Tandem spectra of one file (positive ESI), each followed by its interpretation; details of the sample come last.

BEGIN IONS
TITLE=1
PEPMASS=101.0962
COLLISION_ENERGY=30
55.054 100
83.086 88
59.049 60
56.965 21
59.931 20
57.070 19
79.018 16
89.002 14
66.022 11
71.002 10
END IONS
C6H13O+; most likely C6H12O as [M+H]+. No structure assigned. Confidence 0.90. The spectrum may be mixed. RT 17.8 min.
Ranked candidates for C6H12O [M+H]+: Methyl isobutyl ketone, CC(=O)CC(C)C: 0.34; 3-Hexen-1-ol, CCC=CCCO: 0.03; Ethyl isopropyl ketone, CCC(=O)C(C)C: 0.03; not listed: 0.60
Assigned peaks: 55.054: C4H7+ loss of C2H6O; 57.070: C4H9+ loss of C2H4O; 59.049: C3H7O+ loss of C3H6; 83.086: C6H11+ loss of H2O

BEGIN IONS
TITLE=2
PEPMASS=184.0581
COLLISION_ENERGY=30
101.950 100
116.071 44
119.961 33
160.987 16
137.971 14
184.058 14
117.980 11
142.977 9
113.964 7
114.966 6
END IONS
Reads as inorganic or metal-containing ion. Confidence 0.80. The spectrum may be mixed. RT 17.8 min.

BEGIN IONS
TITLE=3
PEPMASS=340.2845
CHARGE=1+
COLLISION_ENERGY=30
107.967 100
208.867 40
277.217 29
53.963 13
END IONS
Ion formula probably C20H38NO3+. Much of the strong signal is not assigned to this ion. RT 17.8 min.

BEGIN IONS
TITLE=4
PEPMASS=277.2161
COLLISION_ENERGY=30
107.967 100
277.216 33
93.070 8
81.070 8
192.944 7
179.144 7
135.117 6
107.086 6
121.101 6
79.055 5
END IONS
The ion is C18H29O2+. Much of the strong signal is not assigned to this ion. RT 17.8 min.

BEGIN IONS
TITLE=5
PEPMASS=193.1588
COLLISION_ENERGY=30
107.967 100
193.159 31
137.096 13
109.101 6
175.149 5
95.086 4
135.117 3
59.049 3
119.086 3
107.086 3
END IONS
The ion is C13H21O+. Much of the strong signal is not assigned to this ion. The spectrum may be mixed. RT 17.8 min.

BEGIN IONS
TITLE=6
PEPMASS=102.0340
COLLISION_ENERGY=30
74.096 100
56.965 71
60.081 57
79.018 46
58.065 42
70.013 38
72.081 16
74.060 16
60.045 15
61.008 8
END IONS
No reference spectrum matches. No confident formula. The spectrum may be mixed. RT 17.9 min.

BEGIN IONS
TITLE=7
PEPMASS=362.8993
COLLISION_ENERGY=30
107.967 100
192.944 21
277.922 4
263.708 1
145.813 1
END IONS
Probably not a sample metabolite as such: salt cluster ion, N4O12Na5+. Confidence 0.97. RT 17.9 min.

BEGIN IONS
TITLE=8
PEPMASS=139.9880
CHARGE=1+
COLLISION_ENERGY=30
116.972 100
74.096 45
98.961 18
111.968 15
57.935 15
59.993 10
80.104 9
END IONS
Reads as inorganic or metal-containing ion. A better scan would help confirm this. Confidence 0.78. RT 17.9 min.

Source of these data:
Mass spectrometer: Thermo Q Exactive Orbitrap
Run type: pooled QC
Sample: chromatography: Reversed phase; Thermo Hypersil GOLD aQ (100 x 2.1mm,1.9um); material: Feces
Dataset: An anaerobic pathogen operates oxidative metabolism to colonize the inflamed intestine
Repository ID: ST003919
